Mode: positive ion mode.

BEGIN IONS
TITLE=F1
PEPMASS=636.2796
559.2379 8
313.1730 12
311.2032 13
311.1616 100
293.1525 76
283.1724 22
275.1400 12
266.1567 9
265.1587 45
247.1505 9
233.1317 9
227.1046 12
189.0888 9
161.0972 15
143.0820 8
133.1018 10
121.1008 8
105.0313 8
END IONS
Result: No annotation. It comes off at 6.5 min.

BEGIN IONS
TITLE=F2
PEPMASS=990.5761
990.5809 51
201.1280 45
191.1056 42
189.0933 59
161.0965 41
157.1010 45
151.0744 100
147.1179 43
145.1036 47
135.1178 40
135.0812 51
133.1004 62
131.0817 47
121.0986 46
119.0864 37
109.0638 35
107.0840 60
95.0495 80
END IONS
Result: Fragments with one fitting formula: 157.1010 C12H13+, 95.0495 C6H7O+. It comes off at 6.2 min.

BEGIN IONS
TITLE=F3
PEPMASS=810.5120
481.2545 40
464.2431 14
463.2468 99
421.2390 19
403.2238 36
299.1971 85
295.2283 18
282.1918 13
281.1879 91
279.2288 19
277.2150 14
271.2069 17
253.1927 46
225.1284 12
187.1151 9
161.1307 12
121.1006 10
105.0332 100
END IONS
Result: Unassigned. It comes off at 6.4 min.

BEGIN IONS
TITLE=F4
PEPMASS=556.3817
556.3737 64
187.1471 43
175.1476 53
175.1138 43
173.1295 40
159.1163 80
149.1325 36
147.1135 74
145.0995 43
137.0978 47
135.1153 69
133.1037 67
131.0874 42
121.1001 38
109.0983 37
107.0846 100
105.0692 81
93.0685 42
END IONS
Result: Fragments with one fitting formula: 159.1163 C12H15+, 135.1153 C10H15+, 107.0846 C8H11+, 105.0692 C8H9+. It comes off at 6.1 min.

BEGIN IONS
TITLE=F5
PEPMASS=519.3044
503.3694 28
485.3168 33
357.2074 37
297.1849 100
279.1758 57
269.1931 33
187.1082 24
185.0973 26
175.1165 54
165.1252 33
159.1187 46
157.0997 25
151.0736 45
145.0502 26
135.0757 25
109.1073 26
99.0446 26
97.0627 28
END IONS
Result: Neutral losses: H2S to 485.3168. Fragments with one fitting formula: 157.0997 C12H13+. It comes off at 6.3 min.

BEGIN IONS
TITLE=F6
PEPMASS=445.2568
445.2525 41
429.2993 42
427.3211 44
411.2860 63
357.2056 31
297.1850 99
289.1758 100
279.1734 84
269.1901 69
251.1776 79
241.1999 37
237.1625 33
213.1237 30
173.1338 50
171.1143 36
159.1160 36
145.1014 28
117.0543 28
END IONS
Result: Best ion formula, uncertain: C26H37O6+. It comes off at 6.1 min.

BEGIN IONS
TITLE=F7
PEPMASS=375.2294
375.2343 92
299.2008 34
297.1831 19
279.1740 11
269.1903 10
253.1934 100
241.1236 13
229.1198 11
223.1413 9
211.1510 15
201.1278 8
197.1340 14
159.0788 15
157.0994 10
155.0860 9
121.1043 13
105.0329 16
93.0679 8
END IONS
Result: Neutral losses: C6H6 to 297.1831. It comes off at 6.6 min.

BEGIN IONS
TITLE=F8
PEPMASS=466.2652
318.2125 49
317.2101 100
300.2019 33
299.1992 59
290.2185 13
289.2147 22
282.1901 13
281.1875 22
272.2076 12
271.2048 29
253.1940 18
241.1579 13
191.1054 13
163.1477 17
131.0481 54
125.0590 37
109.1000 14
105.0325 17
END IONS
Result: Fragments with one fitting formula: 163.1477 C12H19+, 109.1000 C8H13+. It comes off at 6.6 min.

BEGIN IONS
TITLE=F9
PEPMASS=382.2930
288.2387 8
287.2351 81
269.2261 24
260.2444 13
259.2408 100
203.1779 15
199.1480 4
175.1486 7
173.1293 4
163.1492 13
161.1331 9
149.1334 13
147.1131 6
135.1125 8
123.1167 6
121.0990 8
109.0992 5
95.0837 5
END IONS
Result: Ranked ion formulas (unconfirmed): C22H40NO4+ 0.70. Assuming C22H40NO4+: fragments: 287.2351 C20H31O+, 269.2261 C20H29+, 259.2408 C19H31+, 203.1779 C15H23+, 199.1480 C15H19+, 123.1167 C9H15+. It comes off at 6.5 min.

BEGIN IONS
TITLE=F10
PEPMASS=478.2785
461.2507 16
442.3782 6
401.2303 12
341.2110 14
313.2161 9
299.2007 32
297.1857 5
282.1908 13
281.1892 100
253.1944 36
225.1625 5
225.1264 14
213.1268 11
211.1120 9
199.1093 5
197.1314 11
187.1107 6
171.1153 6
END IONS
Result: C26H40NO7+; most likely C26H36O7 as [M+NH4]+. No structure assigned. Likely class: Prenol lipids. It comes off at 6.5 min.
Fragment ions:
  171.1153 C13H15+
  187.1107 C13H15O+
  197.1314 C15H17+
  199.1093 C14H15O+
  213.1268 C15H17O+
  225.1264 C16H17O+
  225.1625 C17H21+
  253.1944 C19H25+
  281.1892 C20H25O+
  299.2007 C20H27O2+
  313.2161 C21H29O2+
  341.2110 C22H29O3+
  401.2303 C24H33O5+
  461.2507 C26H37O7+

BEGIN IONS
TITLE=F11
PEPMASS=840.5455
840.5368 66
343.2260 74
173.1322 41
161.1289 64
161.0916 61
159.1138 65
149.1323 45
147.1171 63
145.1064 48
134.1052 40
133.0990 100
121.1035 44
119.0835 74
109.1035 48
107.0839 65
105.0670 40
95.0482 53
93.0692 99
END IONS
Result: Fragments with one fitting formula: 173.1322 C13H17+, 93.0692 C7H9+. It comes off at 6.4 min.

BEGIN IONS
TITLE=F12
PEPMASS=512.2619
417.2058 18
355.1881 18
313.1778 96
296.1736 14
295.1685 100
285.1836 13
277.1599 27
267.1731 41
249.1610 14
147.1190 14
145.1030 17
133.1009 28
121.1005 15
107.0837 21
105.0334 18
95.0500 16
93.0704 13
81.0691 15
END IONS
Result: C29H38NO7+; most likely C29H34O7 as [M+NH4]+. No structure assigned. It comes off at 6.3 min.
Fragment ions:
  81.0691 C6H9+
  93.0704 C7H9+
  105.0334 C7H5O+
  249.1610 C19H21+
  267.1731 C19H23O+
  285.1836 C19H25O2+
  295.1685 C20H23O2+
  313.1778 C20H25O3+
  355.1881 C22H27O4+
  417.2058 C27H29O4+

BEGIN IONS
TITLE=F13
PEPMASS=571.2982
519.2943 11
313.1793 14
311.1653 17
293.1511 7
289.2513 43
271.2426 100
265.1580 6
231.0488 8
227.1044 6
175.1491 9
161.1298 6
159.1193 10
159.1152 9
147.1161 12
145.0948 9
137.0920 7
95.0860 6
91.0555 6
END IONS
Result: Fragments with one fitting formula: 159.1152 C12H15+, 147.1161 C11H15+, 95.0860 C7H11+. It comes off at 6.1 min.

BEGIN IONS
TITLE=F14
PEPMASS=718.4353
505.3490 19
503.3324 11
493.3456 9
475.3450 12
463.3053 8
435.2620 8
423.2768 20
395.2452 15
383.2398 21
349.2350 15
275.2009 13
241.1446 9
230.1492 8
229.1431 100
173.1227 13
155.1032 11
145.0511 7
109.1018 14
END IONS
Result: Unassigned. It comes off at 6.2 min.

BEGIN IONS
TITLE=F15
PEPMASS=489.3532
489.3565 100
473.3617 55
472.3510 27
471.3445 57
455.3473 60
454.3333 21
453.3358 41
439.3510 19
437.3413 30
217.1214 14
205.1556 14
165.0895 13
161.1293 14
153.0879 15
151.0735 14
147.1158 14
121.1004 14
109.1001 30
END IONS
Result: Ion formula C30H49O5+; adduct and structure open. It comes off at 6.1 min.

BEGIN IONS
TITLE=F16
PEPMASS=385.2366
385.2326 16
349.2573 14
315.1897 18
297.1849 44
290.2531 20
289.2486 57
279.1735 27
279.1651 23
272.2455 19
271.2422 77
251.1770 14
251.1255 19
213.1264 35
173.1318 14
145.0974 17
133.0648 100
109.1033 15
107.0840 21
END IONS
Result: Best ion formula, uncertain: C24H33O4+. It comes off at 6.1 min.
Fragment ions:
  107.0840 C8H11+
  133.0648 C9H9O+
  173.1318 C13H17+
  213.1264 C15H17O+
  251.1255 C14H19O4+
  251.1770 C19H23+
  271.2422 C20H31+
  279.1735 C20H23O+
  297.1849 C20H25O2+
  385.2326 C24H33O4+ precursor
Ranked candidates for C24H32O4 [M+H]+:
  0.10 Resibufogenin, CC12CCC(O)CC1CCC1C2CCC2(C)C(c3ccc(=O)oc3)CC3OC312
  0.90 not listed

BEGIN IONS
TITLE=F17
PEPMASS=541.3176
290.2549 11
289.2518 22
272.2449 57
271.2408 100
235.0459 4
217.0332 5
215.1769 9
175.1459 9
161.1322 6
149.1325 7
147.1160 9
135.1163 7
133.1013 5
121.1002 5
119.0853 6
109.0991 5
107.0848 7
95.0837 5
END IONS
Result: Fragments with one fitting formula: 147.1160 C11H15+, 135.1163 C10H15+, 119.0853 C9H11+, 107.0848 C8H11+. It comes off at 6.4 min.

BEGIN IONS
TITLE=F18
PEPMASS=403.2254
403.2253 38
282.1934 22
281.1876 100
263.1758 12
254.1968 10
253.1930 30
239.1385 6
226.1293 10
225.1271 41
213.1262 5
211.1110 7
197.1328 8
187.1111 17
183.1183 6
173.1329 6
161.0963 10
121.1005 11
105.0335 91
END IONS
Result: Best ion formula, uncertain: C27H31O3+. It comes off at 6.7 min.
Fragment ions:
  105.0335 C7H5O+
  187.1111 C13H15O+
  211.1110 C15H15O+
  213.1262 C15H17O+
  225.1271 C16H17O+
  253.1930 C19H25+
  281.1876 C20H25O+
  403.2253 C27H31O3+ precursor

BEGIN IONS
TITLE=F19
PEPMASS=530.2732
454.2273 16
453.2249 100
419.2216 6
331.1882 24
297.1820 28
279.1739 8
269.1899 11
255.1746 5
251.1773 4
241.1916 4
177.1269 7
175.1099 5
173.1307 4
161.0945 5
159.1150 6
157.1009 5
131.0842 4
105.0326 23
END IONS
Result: C29H40NO8+; most likely C29H36O8 as [M+NH4]+. No structure assigned. A better scan would help confirm this. It comes off at 6.2 min.
Fragment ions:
  105.0326 C7H5O+
  131.0842 C10H11+
  157.1009 C12H13+
  159.1150 C12H15+
  161.0945 C11H13O+
  173.1307 C13H17+
  175.1099 C12H15O+
  177.1269 C12H17O+
  251.1773 C19H23+
  269.1899 C19H25O+
  279.1739 C20H23O+
  297.1820 C20H25O2+
  331.1882 C20H27O4+
  419.2216 C27H31O4+
  453.2249 C27H33O6+

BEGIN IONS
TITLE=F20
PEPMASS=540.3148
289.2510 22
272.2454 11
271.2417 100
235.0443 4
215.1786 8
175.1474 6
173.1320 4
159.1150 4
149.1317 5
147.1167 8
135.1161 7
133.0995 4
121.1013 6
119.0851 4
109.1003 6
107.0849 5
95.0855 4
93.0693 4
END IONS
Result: Best ion formula, uncertain: C28H46NO9+. It comes off at 6.3 min.
Fragment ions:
  107.0849 C8H11+
  109.1003 C8H13+
  135.1161 C10H15+
  147.1167 C11H15+
  175.1474 C13H19+
  215.1786 C16H23+
  271.2417 C20H31+
  289.2510 C20H33O+

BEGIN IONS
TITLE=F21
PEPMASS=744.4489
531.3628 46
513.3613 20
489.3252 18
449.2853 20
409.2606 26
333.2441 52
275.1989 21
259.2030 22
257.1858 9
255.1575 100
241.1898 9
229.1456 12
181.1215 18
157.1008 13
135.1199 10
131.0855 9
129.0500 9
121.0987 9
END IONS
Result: Fragments with one fitting formula: 157.1008 C12H13+, 131.0855 C10H11+. It comes off at 6.2 min.

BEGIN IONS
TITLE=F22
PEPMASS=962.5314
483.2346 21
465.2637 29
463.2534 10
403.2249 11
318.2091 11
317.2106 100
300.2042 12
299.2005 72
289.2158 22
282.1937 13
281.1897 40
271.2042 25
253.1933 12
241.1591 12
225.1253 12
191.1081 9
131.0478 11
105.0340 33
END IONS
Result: Not annotated. It comes off at 6.4 min.

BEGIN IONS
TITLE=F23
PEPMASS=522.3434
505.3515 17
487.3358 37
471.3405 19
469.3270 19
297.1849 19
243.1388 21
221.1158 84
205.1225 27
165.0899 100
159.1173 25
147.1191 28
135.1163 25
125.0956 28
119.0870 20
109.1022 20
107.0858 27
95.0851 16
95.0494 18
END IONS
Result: Fragments with one fitting formula: 135.1163 C10H15+, 107.0858 C8H11+, 95.0851 C7H11+, 95.0494 C6H7O+. It comes off at 6.0 min.

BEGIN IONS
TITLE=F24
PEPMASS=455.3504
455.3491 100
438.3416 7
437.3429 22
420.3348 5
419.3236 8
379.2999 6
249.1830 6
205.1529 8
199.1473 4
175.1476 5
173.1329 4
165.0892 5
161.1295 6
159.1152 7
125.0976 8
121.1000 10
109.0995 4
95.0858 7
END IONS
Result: Ion formula C30H47O3+; adduct and structure open. It comes off at 6.3 min.

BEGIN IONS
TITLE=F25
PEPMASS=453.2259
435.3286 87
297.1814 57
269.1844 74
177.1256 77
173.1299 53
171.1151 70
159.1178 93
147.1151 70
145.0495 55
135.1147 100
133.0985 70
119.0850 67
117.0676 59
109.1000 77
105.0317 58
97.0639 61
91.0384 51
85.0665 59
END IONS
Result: Best ion formula, uncertain: C27H33O6+. It comes off at 6.2 min.

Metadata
Sample origin: Euphorbia lathyris
Acquired on: Maxis II q-TOF
Preparation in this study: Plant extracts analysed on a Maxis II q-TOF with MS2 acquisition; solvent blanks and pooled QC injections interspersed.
Dataset: Various plant parts
Accession: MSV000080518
